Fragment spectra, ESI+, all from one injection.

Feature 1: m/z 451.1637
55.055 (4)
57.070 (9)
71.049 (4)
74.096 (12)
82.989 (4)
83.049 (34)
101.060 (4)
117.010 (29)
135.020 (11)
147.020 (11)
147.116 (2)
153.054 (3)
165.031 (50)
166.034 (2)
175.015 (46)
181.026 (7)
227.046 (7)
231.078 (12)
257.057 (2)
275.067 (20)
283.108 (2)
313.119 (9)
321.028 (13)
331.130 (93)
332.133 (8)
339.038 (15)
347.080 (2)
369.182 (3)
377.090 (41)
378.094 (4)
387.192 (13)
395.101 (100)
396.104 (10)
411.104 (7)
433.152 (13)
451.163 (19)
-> Tentative composition C19H33O8P2+. Confidence 0.61. Retention time: 4.8 min.
Assigned peaks: 57.070 C4H9+; 71.049 C4H7O+; 82.989 H4O3P+; 83.049 C5H7O+; 135.020 C4H8O3P+; 147.020 C5H8O3P+; 165.031 C5H10O4P+; 175.015 C6H8O4P+; 181.026 C5H10O5P+; 227.046 C10H12O4P+; 231.078 C10H16O4P+; 313.119 C15H22O5P+; 321.028 C11H15O7P2+; 339.038 C11H17O8P2+; 377.090 C15H23O7P2+ (C4H10O lost); 395.101 C15H25O8P2+ (C4H8 lost); 433.152 C19H31O7P2+ (H2O lost); 451.163 C19H33O8P2+ (precursor)

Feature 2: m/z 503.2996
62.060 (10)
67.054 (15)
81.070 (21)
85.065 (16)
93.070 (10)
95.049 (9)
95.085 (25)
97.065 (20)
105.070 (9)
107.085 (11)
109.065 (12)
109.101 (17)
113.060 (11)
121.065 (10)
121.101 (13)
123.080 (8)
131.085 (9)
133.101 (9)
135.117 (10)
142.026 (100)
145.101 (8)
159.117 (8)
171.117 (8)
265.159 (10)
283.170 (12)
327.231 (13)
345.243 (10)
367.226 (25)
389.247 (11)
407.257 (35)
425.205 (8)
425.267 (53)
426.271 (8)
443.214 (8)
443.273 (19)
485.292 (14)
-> Composition C29H43O7+; not identified further. This scan alone may not settle the call. Confidence 0.90. Retention time: 5.0 min.
Assigned peaks: 67.054 C5H7+; 81.070 C6H9+; 85.065 C5H9O+; 93.070 C7H9+; 95.049 C6H7O+; 95.085 C7H11+; 97.065 C6H9O+; 105.070 C8H9+; 107.085 C8H11+; 109.065 C7H9O+; 109.101 C8H13+; 113.060 C6H9O2+; 121.065 C8H9O+; 121.101 C9H13+; 123.080 C8H11O+; 131.085 C10H11+; 133.101 C10H13+; 135.117 C10H15+; 142.026 C6H6O4+•; 145.101 C11H13+; 159.117 C12H15+; 171.117 C13H15+; 265.159 C19H21O+; 327.231 C22H31O2+; 345.243 C22H33O3+; 367.226 C24H31O3+; 389.247 C27H33O2+; 407.257 C27H35O3+ (C2H8O4 lost); 425.267 C27H37O4+ (C2H6O3 lost)

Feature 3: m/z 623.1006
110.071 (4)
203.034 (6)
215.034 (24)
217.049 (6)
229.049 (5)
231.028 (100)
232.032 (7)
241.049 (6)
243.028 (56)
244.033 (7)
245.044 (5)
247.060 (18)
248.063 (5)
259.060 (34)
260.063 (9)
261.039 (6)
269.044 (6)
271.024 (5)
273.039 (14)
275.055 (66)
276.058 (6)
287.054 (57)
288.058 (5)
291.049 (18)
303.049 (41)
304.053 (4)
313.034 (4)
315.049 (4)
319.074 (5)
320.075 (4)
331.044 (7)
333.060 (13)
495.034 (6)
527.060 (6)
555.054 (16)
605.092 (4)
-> C30H23O15+; most likely C30H22O15 as [M+H]+. No structure assigned. Confidence 0.76. Retention time: 5.0 min.
Assigned peaks: 203.034 C11H7O4+; 215.034 C12H7O4+; 217.049 C12H9O4+; 229.049 C13H9O4+; 231.028 C12H7O5+; 241.049 C14H9O4+; 243.028 C13H7O5+; 245.044 C13H9O5+; 247.060 C13H11O5+; 259.060 C14H11O5+; 261.039 C13H9O6+; 269.044 C15H9O5+; 273.039 C14H9O6+; 275.055 C14H11O6+; 287.054 C15H11O6+; 291.049 C14H11O7+; 303.049 C15H11O7+; 313.034 C16H9O7+; 315.049 C16H11O7+; 331.044 C16H11O8+; 333.060 C16H13O8+; 527.060 C28H15O11+ (C2H8O4 lost); 555.054 C29H15O12+ (CH8O3 lost); 605.092 C30H21O14+ (H2O lost)
Ranked candidates for C30H22O15 [M+H]+: COC12OC1(C13OC1(OC)C(=O)c1c(c(O)c4c(=O)oc(C)cc4c1O)C3O)C(O)c1c(cc3cc(C)oc(=O)c3c1O)C2=O (in silico) 0.11; COC12OC1(C13OC1(OC)C(=O)c1cc4cc(CO)oc(=O)c4c(O)c1C3O)C(O)c1c(cc3cc(C)oc(=O)c3c1O)C2=O (in silico) 0.09; other 0.80

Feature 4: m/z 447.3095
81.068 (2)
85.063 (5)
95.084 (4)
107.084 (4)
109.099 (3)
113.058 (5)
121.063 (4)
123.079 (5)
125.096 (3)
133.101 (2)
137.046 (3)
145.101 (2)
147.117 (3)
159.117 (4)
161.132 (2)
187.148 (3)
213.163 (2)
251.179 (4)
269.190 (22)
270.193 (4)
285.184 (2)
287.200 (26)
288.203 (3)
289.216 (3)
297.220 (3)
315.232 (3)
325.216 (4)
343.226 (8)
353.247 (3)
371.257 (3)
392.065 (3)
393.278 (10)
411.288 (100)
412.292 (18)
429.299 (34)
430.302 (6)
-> Losses from the precursor: H2O to 429.299, 2 H2O to 411.288, 3 H2O to 393.278. Tentative formulas, best first: C27H43O5+ (score 0.93, explains 56%). If C27H43O5+: fragment formulas: 429.299 C27H41O4+, 411.288 C27H39O3+, 393.278 C27H37O2+, 343.226 C22H31O3+, 287.200 C19H27O2+, 269.190 C19H25O+, 159.117 C12H15+. Retention time: 5.0 min.

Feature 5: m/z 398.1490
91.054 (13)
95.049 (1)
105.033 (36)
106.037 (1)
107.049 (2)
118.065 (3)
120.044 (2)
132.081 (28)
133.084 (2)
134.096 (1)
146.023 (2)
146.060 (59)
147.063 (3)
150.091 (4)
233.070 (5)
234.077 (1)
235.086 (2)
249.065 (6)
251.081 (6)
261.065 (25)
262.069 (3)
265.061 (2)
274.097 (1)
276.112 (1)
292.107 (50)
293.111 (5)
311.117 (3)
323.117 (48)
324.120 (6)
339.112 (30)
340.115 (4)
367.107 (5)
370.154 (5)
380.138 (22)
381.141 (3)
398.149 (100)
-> [M+H]+ of C24H19N3O3, probably benzomalvin E, CN1C(=O)c2ccccc2-n2c(nc3ccccc3c2=O)C1C(O)c1ccccc1. Class: Pyrimidodiazepines. Confidence 0.72. Retention time: 5.0 min.
Assigned peaks: 91.054 C7H7+ benzyl/tropylium; 105.033 C7H5O+ benzoyl; 107.049 C7H7O+ (piece *C(O)c1ccccc1); 118.065 C8H8N+; 132.081 C9H10N+; 146.060 C9H8NO+; 150.091 C9H12NO+; 233.070 C15H9N2O+; 249.065 C15H9N2O2+; 251.081 C15H11N2O2+; 261.065 C16H9N2O2+; 292.107 C17H14N3O2+ (piece *C1c2nc3ccccc3c(=O)n2-c2ccccc2C(=O)N1C); 311.117 C21H15N2O+ (C3H5NO2 lost); 323.117 C22H15N2O+ (C2H5NO2 lost); 339.112 C22H15N2O2+ (C2H5NO lost); 367.107 C23H15N2O3+ (CH5N lost); 370.154 C23H20N3O2+ (CO lost); 380.138 C24H18N3O2+ (H2O lost); 398.149 C24H20N3O3+ (precursor)
Ranked candidates for C24H19N3O3 [M+H]+: benzomalvin E, CN1C(=O)c2ccccc2-n2c(nc3ccccc3c2=O)C1C(O)c1ccccc1 0.72; other 0.28

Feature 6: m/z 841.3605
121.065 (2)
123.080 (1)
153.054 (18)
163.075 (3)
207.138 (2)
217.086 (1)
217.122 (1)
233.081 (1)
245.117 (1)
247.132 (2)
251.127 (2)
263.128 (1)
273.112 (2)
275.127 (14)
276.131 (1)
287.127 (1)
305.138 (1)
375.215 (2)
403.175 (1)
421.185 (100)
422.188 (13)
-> Tentative composition C44H57O16+. Another ion of the same compound would help confirm this. Confidence 0.68. Retention time: 5.1 min.
Assigned peaks: 153.054 C8H9O3+; 275.127 C16H19O4+; 421.185 C22H29O8+

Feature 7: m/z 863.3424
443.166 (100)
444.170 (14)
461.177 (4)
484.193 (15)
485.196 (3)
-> C44H56NaO16+; most likely C22H28O8 as [2M+Na]+. No structure assigned. Another ion of the same compound would help confirm this. Confidence 0.71. Retention time: 5.1 min.
Assigned peaks: 443.166 C22H28NaO8+; 461.177 C22H30NaO9+; 484.193 C23H32O11+•

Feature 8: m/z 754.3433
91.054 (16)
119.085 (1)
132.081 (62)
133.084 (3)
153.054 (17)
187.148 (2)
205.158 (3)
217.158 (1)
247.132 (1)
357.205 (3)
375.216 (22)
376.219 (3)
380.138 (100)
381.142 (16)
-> By mass alone: 153.054 C8H9O3+, 132.081 C9H10N+, 91.054 C7H7+. Tentative formulas, best first: C40H52NO13+ (score 0.09, explains 96%). Retention time: 5.2 min.

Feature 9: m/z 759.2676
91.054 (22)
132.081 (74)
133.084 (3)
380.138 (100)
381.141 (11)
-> [2M+H]+ of C24H17N3O2; best candidate, uncertain: Benzomalvin B, CN1C(=O)c2ccccc2-n2c(nc3ccccc3c2=O)C1=Cc1ccccc1. Another ion of the same compound would help confirm this. Confidence 0.68. Retention time: 5.2 min.
Assigned peaks: 91.054 C7H7+; 132.081 C9H10N+; 380.138 C24H18N3O2+

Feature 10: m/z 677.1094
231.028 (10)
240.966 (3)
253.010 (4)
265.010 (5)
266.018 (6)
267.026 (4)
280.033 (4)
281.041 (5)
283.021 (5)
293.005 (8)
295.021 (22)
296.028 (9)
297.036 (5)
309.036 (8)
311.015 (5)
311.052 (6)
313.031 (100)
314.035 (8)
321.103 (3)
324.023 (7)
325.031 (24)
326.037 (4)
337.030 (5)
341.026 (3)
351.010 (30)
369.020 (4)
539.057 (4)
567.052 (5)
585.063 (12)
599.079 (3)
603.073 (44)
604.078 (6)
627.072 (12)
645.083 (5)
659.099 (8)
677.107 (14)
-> Tentative formulas, best first: C31H26NaO16+ (score 0.48, explains 97%). Retention time: 5.2 min.

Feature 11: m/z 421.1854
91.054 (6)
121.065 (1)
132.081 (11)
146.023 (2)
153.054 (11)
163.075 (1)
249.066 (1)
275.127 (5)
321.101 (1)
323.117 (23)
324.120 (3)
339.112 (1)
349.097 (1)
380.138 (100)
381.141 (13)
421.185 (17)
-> C22H29O8+; most likely C22H28O8 as [M+H]+. No structure assigned. Much of the strong signal is not assigned to this ion. Retention time: 5.2 min.

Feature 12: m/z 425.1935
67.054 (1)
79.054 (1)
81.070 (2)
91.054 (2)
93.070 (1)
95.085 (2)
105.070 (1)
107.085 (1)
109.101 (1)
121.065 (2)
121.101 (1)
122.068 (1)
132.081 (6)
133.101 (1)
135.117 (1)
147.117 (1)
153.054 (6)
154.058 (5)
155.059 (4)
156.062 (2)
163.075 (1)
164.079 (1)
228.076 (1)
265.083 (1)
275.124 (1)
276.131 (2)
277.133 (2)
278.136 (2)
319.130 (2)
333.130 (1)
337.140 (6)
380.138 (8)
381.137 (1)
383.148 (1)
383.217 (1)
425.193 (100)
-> Tentative composition C23H30NaO6+. This scan alone may not settle the call. Retention time: 5.3 min.

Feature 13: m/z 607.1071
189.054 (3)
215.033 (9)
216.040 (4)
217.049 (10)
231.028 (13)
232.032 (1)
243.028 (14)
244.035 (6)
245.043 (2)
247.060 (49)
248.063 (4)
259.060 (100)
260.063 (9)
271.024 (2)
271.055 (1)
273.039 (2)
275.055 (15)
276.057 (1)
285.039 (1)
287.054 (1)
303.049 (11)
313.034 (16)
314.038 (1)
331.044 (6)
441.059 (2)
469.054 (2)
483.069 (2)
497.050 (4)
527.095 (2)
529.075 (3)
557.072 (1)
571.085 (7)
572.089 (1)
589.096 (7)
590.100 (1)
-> [M+H]+ of C30H22O14; probably Xanthoepocin 130120, COC12OC1(C13OC1(OC)C(=O)c1cc4cc(C)oc(=O)c4c(O)c1C3O)C(O)c1c(cc3cc(C)oc(=O)c3c1O)C2=O or a near isomer. Class: Naphthopyrans. Confidence 0.70. Retention time: 5.3 min.
Assigned peaks: 215.033 C12H7O4+; 217.049 C12H9O4+; 231.028 C12H7O5+; 243.028 C13H7O5+; 247.060 C13H11O5+; 259.060 C14H11O5+; 275.055 C14H11O6+; 303.049 C15H11O7+; 313.034 C16H9O7+; 331.044 C16H11O8+; 571.085 C30H19O12+ (2 H2O lost); 589.096 C30H21O13+ (H2O lost)
Ranked candidates for C30H22O14 [M+H]+: Xanthoepocin 130120, COC12OC1(C13OC1(OC)C(=O)c1cc4cc(C)oc(=O)c4c(O)c1C3O)C(O)c1c(cc3cc(C)oc(=O)c3c1O)C2=O 0.30; Diaporine, COC12OC1(C13OC1(OC)C(=O)c1cc4oc(C)cc(=O)c4c(O)c1C3O)C(O)c1c(cc3oc(C)cc(=O)c3c1O)C2=O 0.30; other 0.40

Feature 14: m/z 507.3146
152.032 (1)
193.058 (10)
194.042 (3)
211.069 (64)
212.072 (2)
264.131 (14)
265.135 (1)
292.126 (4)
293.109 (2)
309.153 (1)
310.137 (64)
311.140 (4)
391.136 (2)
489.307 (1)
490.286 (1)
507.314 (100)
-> Tentative formulas, best first: C24H44N4NaO6+ (score 0.16, explains 78%). Retention time: 5.3 min.

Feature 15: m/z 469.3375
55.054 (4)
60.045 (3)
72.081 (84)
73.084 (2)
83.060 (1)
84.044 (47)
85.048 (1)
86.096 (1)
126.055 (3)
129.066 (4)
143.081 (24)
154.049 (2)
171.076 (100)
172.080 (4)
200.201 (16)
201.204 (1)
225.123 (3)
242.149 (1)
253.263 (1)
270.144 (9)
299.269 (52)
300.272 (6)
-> Tentative composition C24H45N4O5+. Class: Carboxylic acids and derivatives. Confidence 0.73. Retention time: 5.3 min.
Assigned peaks: 72.081 C4H10N+; 84.044 C4H6NO+; 129.066 C5H9N2O2+; 143.081 C6H11N2O2+; 171.076 C7H11N2O3+; 200.201 C12H26NO+; 270.144 C12H20N3O4+; 299.269 C17H35N2O2+
Ranked candidates for C24H44N4O5 [M+H]+: CCCCCCCCCCCC(=O)NC(=O)C(NC(=O)C(CCC(N)=O)NC(C)=O)C(C)C (in silico) 0.12; other 0.88

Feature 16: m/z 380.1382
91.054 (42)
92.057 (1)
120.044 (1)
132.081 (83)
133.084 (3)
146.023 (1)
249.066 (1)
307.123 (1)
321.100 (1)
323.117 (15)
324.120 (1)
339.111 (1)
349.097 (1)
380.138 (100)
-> [M+H]+ of C24H17N3O2, probably Benzomalvin B, CN1C(=O)c2ccccc2-n2c(nc3ccccc3c2=O)C1=Cc1ccccc1. Class: Pyrimidodiazepines. Confidence 0.73. Retention time: 5.3 min.
Assigned peaks: 91.054 C7H7+ benzyl/tropylium; 132.081 C9H10N+; 323.117 C22H15N2O+ (C2H3NO lost); 380.138 C24H18N3O2+ (precursor)
Ranked candidates for C24H17N3O2 [M+H]+: Benzomalvin B, CN1C(=O)c2ccccc2-n2c(nc3ccccc3c2=O)C1=Cc1ccccc1 0.73; other 0.27

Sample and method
Organism listed for the study: Alternaria
MS platform: Q Exactive
Preparation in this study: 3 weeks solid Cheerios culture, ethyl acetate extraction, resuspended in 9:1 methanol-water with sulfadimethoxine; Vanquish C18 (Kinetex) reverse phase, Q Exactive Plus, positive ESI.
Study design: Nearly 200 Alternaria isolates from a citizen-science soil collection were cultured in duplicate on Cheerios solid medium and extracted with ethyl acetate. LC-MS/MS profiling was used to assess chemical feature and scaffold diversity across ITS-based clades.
Extract: ethyl acetate
Time: 3 weeks
Material: fungal culture extract
Method: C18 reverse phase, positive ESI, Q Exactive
Dataset: Chemical and Genetic Fungal Diversity
Keywords: LCMS, ALTERNARIA
MassIVE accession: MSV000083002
